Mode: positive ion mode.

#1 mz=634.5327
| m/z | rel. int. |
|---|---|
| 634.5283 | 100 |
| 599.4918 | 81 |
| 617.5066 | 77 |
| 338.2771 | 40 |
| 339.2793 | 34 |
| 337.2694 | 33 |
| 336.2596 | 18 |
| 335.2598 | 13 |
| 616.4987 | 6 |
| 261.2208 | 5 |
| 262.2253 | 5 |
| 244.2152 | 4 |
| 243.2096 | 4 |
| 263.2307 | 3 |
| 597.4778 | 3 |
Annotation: Tentative composition C39H70NO5+. The selected precursor is its M+2 isotope peak. RT = 416 s

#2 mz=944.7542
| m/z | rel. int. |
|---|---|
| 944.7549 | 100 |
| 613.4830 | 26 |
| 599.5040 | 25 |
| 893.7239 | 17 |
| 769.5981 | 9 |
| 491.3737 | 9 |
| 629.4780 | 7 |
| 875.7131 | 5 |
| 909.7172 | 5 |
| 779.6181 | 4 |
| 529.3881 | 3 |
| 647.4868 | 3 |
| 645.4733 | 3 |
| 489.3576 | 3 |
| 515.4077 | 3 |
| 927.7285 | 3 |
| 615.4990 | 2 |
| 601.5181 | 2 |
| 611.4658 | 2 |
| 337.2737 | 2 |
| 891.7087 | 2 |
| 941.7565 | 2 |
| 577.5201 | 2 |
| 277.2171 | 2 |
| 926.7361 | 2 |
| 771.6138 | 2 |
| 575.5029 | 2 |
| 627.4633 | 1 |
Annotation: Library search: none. No formula scored well. Neutral losses: NH3 to 927.7285, H2O + NH3 to 909.7172. RT = 496 s

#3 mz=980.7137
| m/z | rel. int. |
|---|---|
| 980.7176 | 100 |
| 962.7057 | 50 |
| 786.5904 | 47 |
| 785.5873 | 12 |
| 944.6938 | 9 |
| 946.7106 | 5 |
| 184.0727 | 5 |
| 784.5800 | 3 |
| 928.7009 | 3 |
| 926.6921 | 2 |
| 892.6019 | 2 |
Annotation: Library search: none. No formula scored well. Neutral losses: H2O to 962.7057, 2 H2O to 944.6938. RT = 382 s

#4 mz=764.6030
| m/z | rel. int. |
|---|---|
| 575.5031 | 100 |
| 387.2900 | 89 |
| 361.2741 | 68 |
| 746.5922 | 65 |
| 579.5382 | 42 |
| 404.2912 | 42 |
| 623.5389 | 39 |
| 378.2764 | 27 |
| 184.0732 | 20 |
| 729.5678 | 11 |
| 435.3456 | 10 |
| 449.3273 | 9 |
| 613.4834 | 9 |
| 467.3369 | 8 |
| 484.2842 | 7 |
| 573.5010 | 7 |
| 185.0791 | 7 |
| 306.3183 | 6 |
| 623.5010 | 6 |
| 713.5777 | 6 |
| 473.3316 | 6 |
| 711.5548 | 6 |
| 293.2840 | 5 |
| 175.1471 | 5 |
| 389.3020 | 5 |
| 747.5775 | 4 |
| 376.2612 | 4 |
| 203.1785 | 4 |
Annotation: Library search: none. No formula scored well. Neutral losses: H2O to 746.5922, H2O + NH3 to 729.5678. RT = 419 s

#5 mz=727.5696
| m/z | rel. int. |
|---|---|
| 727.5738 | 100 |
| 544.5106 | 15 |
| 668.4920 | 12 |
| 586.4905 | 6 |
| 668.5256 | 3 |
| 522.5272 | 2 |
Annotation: Likely formula C39H81N2O6P ([M+Na]+, ion C39H81N2NaO6P+). This scan alone may not settle the call. RT = 366 s.
Peak formulas, by exact mass: 727.5738 = precursor; 544.5106 = C36H66NO2+; 522.5272 = C34H68NO2+

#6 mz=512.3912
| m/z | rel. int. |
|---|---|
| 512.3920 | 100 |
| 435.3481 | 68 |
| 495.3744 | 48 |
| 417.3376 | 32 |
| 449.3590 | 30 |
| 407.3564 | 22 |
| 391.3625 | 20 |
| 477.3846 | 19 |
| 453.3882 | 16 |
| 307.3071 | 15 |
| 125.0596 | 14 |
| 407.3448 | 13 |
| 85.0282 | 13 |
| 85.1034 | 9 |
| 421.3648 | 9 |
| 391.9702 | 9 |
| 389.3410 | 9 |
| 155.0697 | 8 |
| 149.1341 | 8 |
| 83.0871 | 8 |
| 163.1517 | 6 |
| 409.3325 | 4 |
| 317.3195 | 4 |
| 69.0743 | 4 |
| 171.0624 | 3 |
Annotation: Tentative composition C29H54NO6+. This scan alone may not settle the call. RT = 302 s

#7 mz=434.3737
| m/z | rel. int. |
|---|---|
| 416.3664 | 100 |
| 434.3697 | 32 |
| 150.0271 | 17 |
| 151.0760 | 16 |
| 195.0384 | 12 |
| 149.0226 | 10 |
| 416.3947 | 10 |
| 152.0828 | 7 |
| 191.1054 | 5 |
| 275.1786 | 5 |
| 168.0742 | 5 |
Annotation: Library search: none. Candidate ion formulas, none certain: C26H48N3O2+ (50% of fragment height). Top candidate: [M+H]+ of C26H47N3O2. If C26H48N3O2+: fragment formulas: 416.3664 C26H46N3O+, 152.0828 C7H10N3O+, 151.0760 C9H11O2+. RT = 300 s

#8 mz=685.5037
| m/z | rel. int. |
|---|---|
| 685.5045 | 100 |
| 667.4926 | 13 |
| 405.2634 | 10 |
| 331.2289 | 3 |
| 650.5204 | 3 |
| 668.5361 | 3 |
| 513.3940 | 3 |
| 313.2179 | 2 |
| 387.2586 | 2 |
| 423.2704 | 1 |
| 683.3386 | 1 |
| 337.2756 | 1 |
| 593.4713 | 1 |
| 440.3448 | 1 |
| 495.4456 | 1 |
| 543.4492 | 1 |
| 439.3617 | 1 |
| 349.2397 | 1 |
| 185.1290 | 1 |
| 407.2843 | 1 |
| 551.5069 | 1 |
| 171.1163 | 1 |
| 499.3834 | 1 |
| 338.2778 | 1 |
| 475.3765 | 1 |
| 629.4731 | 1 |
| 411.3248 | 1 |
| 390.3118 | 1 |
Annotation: Tentative composition C42H69O7+. RT = 439 s.
Peak formulas, by exact mass: 685.5045 = precursor; 667.4926 = C42H67O6+ (loss of H2O); 513.3940 = C33H53O4+; 475.3765 = C30H51O4+; 411.3248 = C28H43O2+; 405.2634 = C24H37O5+; 349.2397 = C21H33O4+; 337.2756 = C21H37O3+; 331.2289 = C21H31O3+; 313.2179 = C21H29O2+; 171.1163 = C13H15+

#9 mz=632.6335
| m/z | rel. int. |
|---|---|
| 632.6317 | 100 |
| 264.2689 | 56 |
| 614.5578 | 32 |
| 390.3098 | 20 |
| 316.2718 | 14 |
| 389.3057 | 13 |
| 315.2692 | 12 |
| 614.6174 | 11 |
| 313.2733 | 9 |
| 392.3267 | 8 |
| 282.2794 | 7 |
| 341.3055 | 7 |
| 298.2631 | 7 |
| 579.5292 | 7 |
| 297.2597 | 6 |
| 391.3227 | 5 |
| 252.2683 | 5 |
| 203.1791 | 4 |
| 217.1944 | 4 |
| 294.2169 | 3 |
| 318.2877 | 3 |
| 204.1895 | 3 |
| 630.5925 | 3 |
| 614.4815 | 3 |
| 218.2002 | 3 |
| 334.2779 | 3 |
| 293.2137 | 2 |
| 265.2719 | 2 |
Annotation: Tentative composition C42H82NO2+. RT = 502 s

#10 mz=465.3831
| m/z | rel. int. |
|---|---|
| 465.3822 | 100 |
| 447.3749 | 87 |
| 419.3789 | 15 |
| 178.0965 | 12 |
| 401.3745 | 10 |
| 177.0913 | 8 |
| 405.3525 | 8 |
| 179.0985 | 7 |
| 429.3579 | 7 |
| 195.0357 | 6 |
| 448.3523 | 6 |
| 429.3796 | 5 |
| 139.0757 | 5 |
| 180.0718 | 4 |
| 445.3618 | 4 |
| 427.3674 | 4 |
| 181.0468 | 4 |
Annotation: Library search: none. No formula scored well. Neutral losses: H2O to 447.3749, CH2O2 to 419.3789. RT = 300 s

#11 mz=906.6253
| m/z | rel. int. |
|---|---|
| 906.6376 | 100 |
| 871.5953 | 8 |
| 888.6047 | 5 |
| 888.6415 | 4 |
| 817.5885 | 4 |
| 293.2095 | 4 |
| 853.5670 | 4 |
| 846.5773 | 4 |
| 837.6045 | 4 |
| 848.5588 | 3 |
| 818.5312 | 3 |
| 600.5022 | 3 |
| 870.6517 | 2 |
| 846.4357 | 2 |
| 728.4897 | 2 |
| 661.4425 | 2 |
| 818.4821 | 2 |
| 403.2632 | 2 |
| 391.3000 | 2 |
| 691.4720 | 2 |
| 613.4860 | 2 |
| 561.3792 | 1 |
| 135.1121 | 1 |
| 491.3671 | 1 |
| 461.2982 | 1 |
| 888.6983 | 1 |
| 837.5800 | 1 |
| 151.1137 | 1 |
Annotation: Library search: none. No formula scored well. Neutral losses: HCl to 870.6517. Low-mass fragments fit 135.1121 C5H15N2O2+. RT = 299 s

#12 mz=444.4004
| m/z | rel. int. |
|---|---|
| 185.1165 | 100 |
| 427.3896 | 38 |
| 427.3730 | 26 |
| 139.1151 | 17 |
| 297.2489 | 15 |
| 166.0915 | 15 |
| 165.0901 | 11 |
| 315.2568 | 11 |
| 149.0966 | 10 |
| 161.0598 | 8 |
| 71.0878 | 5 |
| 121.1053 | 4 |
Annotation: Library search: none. No formula scored well. Neutral losses: NH3 to 427.3730. Low-mass fragments fit 149.0966 C10H13O+. RT = 338 s

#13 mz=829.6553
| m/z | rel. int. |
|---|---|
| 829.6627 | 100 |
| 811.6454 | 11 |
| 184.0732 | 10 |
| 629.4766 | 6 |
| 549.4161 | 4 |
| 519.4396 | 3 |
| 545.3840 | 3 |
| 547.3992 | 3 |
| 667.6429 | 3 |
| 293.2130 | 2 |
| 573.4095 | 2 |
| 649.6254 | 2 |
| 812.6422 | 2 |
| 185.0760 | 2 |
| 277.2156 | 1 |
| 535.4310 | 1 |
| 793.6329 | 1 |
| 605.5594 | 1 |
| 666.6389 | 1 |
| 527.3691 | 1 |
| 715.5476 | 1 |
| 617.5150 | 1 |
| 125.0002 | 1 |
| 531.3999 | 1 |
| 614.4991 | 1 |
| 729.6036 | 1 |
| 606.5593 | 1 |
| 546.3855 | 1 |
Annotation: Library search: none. No formula scored well. Neutral losses: H2O to 811.6454, 2 H2O to 793.6329. RT = 473 s

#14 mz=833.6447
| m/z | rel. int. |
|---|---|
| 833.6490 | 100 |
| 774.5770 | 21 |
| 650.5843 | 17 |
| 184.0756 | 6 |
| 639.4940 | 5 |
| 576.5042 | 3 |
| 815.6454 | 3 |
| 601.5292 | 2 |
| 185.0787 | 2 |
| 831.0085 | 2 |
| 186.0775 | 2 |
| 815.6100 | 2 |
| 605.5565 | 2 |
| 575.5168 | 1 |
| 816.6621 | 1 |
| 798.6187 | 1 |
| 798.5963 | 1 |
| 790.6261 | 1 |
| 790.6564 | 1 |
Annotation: Likely the lipid SM 42:3;O2 (C47H91N2O6P, [M+Na]+). This scan alone may not settle the call. RT = 435 s.
Peak formulas, by exact mass: 833.6490 = precursor; 815.6454 = C47H89N2NaO5P+ (loss of H2O); 774.5770 = C44H82NNaO6P+ (loss of C3H9N); 184.0756 = C12H10NO+

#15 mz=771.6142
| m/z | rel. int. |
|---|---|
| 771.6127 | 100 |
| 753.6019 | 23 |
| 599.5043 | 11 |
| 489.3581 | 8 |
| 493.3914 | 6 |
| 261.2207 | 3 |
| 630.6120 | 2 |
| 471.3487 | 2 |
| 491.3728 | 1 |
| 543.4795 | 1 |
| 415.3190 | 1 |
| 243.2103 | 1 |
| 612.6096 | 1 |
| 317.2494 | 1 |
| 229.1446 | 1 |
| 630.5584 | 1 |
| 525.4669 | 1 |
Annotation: Tentative composition C48H83O7+. RT = 460 s.
Peak formulas, by exact mass: 771.6127 = precursor; 753.6019 = C48H81O6+ (loss of H2O); 630.6120 = C46H78+•; 599.5043 = C39H67O4+; 543.4795 = C36H63O3+; 525.4669 = C36H61O2+; 493.3914 = C30H53O5+; 491.3728 = C30H51O5+; 489.3581 = C30H49O5+; 471.3487 = C30H47O4+; 415.3190 = C27H43O3+; 317.2494 = C21H33O2+; 261.2207 = C18H29O+; 243.2103 = C18H27+; 229.1446 = C12H21O4+

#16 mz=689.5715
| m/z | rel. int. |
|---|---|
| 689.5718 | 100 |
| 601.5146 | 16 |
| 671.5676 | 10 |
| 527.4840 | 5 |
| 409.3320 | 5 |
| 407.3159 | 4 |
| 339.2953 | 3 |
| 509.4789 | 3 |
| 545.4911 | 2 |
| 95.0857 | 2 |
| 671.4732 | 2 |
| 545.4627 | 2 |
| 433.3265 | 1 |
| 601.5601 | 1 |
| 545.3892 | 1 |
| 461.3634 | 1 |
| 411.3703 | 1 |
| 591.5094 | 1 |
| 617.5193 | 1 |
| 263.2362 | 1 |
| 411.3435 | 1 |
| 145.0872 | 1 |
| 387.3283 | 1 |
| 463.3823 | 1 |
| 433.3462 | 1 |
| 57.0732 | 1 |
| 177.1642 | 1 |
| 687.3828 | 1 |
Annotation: The ion is C43H77O6+. RT = 517 s

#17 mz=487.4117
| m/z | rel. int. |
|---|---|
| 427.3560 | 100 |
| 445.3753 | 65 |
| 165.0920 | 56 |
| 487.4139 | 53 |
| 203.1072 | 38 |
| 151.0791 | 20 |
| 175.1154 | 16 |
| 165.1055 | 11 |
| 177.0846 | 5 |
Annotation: Tentative composition C32H55O3+. RT = 345 s.
Peak formulas, by exact mass: 487.4139 = precursor; 427.3560 = C29H47O2+ (loss of C3H8O); 203.1072 = C13H15O2+; 165.0920 = C10H13O2+
Possible structures for C32H54O3 [M+H]+ (probability): C=CCOCc1c(O)c(C)c(C)c2c1CCC(C)(CCCC(C)CCCC(C)CCCC(C)C)O2 (21%); Cc1c(C)c2c(c(C)c1OCC1CO1)CCC(C)(CCCC(C)CCCC(C)CCCC(C)C)O2 (19%); Cc1c(C)c2c(c(C)c1O)CC(CC1CO1)C(C)(CCCC(C)CCCC(C)CCCC(C)C)O2 (8%); Cc1c(C)c2c(c(C)c1O)CC(OC1CC1)C(C)(CCCC(C)CCCC(C)CCCC(C)C)O2 (6%); other (46%)

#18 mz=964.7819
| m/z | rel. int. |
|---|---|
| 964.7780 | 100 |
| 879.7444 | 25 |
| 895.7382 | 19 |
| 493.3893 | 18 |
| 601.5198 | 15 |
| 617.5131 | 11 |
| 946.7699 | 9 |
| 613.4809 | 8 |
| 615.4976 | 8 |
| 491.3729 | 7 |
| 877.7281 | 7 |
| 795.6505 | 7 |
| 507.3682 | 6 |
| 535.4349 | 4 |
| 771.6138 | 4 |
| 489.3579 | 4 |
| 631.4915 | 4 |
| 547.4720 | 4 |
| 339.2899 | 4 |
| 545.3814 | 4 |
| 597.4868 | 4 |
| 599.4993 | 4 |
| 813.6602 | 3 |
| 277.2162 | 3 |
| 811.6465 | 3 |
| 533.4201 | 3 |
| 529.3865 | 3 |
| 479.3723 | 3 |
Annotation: Tentative composition C57H106NO10+. This ion alone may not settle the call. RT = 473 s.
Peak formulas, by exact mass: 964.7780 = precursor; 946.7699 = C57H104NO9+ (loss of H2O); 631.4915 = C39H67O6+; 617.5131 = C39H69O5+; 615.4976 = C39H67O5+; 601.5198 = C39H69O4+; 547.4720 = C35H63O4+; 535.4349 = C33H59O5+; 533.4201 = C33H57O5+; 507.3682 = C30H51O6+; 493.3893 = C30H53O5+; 491.3729 = C30H51O5+; 489.3579 = C30H49O5+; 479.3723 = C29H51O5+; 339.2899 = C21H39O3+; 277.2162 = C18H29O2+

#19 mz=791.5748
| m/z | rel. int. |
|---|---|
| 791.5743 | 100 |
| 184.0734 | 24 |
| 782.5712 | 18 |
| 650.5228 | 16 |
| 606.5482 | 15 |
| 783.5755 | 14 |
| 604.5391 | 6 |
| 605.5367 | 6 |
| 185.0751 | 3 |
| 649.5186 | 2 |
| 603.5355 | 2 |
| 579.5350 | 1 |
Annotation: A weak lead: PC O-38:7, C46H80NO7P, [M+H]+. The selected precursor is its M+1 isotope peak. RT = 369 s

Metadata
Source given for the study: Homo sapiens/Rattus norvegicus
Sample metadata: method: QTOF positive mode
Project: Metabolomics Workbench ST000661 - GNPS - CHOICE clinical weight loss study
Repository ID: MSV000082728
